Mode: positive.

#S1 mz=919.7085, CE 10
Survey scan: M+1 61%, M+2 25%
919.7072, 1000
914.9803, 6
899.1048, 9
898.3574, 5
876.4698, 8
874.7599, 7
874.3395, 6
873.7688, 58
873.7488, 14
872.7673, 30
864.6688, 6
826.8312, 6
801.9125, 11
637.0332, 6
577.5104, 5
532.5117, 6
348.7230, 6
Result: Tentative composition C57H100KO6+. Another ion of the same compound would help confirm this. Eluted at 777 s.

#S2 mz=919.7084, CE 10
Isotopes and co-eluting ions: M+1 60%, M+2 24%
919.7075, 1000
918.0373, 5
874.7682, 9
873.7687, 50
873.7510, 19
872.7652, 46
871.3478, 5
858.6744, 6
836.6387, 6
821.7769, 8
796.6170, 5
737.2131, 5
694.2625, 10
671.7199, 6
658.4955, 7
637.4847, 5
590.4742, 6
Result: Tentative composition C57H100KO6+. Another ion of the same compound would help confirm this. Eluted at 771 s.

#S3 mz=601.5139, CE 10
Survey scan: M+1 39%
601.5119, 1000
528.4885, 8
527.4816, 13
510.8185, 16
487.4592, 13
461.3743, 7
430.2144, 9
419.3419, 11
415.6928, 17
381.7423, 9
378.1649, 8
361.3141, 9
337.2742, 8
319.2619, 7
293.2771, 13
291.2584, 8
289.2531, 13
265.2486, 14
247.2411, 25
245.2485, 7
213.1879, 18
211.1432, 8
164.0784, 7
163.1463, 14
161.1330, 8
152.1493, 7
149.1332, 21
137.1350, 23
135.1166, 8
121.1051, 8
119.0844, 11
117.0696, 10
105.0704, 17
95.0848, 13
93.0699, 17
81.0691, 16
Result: Not annotated. Eluted at 775 s.

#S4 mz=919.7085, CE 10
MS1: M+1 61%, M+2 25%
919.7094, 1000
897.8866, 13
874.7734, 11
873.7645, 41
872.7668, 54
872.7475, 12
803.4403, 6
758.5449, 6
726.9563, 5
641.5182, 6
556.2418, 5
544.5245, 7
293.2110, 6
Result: Tentative composition C57H100KO6+. Another ion of the same compound would help confirm this. Eluted at 776 s.

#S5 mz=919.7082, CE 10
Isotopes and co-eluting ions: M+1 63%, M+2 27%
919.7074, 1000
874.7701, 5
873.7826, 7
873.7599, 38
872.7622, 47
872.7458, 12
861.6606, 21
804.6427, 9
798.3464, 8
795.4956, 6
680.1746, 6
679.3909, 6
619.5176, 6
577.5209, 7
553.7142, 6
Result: Tentative composition C57H100KO6+. Another ion of the same compound would help confirm this. Eluted at 773 s.

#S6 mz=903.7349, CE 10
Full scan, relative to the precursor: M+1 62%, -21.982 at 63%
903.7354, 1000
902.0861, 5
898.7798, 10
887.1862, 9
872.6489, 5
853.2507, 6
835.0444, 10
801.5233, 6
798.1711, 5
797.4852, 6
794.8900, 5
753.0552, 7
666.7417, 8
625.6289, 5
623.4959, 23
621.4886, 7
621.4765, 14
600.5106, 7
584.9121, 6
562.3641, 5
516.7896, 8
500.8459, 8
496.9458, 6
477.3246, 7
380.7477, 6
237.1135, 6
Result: Composition C57H100NaO6+; not identified further. This scan alone may not settle the call. Eluted at 776 s.

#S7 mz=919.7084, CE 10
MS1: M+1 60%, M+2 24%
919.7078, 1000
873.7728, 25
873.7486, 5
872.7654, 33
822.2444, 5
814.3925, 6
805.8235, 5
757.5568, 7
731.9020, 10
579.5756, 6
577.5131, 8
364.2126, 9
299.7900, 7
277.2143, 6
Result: Tentative composition C57H100KO6+. Another ion of the same compound would help confirm this. Eluted at 772 s.

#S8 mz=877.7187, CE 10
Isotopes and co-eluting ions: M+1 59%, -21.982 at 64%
877.7181, 1000 = C55H98NaO6+ (precursor)
873.3163, 7
824.8181, 7
787.6542, 9
782.6323, 7 = C48H87NaO6+•
761.2420, 7
732.8701, 8
661.7228, 10 = C46H93O+
642.9605, 9
625.5039, 6
622.4818, 7
621.4824, 34 = C39H66NaO4+
617.5096, 8
601.5157, 7
600.4972, 7
599.5008, 15
599.4839, 15
597.4840, 60
580.4665, 12
577.4991, 6
575.4959, 37 = C35H68NaO4+
527.9090, 6
509.1971, 8
503.1421, 6
495.8741, 6
459.3770, 7 = C28H52NaO3+
417.3009, 10 = C26H41O4+
365.2666, 6
341.2727, 6
331.2631, 6 = C22H35O2+
320.2664, 7
277.2202, 7
261.2162, 7 = C16H30NaO+
248.1542, 9
147.1194, 6
133.1028, 11
Result: Tentative composition C55H98NaO6+. Eluted at 770 s.

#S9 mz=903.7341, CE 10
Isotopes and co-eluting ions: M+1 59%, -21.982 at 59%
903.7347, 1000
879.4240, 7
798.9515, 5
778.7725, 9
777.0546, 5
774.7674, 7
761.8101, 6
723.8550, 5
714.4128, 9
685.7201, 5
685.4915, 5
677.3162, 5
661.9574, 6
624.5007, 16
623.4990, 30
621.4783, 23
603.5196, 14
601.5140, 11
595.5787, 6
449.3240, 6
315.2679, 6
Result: Composition C57H100NaO6+; not identified further. This scan alone may not settle the call. Eluted at 772 s.

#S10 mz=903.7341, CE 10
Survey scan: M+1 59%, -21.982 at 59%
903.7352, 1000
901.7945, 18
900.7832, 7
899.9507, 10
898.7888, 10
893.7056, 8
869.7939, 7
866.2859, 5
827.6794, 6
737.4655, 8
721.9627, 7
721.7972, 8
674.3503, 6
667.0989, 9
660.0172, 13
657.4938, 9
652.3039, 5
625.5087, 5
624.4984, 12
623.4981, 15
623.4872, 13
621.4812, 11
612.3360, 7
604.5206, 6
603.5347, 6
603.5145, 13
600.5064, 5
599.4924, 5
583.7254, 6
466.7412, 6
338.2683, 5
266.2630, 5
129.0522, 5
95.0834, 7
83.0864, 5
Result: Composition C57H100NaO6+; not identified further. This scan alone may not settle the call. Eluted at 773 s.

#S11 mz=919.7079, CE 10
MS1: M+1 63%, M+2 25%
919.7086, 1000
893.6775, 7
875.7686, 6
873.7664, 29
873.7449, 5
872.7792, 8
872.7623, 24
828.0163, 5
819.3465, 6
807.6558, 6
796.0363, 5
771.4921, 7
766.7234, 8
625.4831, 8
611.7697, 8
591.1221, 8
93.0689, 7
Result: Tentative composition C57H100KO6+. Another ion of the same compound would help confirm this. Eluted at 770 s.

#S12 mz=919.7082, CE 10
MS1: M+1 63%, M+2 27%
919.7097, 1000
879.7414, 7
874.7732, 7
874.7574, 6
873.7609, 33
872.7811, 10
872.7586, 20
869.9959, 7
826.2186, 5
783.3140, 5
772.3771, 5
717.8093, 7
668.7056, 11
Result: Tentative composition C57H100KO6+. Another ion of the same compound would help confirm this. Eluted at 774 s.

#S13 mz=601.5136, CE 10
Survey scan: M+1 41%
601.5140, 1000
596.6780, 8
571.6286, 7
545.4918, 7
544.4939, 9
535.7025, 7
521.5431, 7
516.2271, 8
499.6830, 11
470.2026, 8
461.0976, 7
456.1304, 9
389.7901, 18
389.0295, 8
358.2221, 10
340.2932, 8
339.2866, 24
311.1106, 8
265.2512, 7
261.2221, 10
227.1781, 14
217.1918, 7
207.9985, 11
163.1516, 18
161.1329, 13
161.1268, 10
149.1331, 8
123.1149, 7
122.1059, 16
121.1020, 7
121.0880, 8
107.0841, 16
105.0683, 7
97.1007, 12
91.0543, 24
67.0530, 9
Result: Tentative composition C39H69O4+. This scan alone may not settle the call. Eluted at 769 s.

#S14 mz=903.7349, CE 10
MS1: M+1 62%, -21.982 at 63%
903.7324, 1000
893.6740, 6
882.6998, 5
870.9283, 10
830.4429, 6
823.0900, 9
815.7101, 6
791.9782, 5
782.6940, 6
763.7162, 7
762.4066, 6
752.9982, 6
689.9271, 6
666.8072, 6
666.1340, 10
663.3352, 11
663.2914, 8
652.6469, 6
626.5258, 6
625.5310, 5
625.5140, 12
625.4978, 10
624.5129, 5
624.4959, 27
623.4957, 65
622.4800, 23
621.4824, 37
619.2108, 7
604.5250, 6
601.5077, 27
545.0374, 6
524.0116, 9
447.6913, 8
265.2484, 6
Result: Composition C57H100NaO6+; not identified further. This scan alone may not settle the call. Eluted at 777 s.

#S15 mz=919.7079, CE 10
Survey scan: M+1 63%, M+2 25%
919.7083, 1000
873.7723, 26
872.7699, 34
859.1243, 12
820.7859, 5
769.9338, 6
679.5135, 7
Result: Tentative composition C57H100KO6+. Another ion of the same compound would help confirm this. Eluted at 769 s.

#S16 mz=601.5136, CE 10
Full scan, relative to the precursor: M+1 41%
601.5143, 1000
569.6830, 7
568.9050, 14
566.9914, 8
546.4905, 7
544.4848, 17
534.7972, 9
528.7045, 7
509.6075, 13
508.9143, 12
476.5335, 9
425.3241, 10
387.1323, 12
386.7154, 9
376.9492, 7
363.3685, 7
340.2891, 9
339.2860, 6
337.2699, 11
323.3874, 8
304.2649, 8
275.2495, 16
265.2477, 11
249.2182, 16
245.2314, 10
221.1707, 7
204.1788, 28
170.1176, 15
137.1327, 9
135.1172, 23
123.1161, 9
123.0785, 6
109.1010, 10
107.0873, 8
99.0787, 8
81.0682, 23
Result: Tentative composition C39H69O4+. This scan alone may not settle the call. Eluted at 770 s.

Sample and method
Acquired on: Waters SYNAPT G2-S
